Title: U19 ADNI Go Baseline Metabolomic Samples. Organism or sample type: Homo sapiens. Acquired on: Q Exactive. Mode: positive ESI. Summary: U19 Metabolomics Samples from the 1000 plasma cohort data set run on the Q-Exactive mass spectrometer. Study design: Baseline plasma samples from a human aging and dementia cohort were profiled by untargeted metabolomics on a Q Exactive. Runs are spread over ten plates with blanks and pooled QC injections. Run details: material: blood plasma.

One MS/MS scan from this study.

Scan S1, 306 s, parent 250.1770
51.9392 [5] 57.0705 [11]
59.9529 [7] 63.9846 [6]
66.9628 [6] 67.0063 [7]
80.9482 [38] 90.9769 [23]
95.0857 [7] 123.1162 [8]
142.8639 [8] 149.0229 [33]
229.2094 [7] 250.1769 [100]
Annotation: The ion is C13H25NNaO2+. Another ion of the same compound would help confirm this.
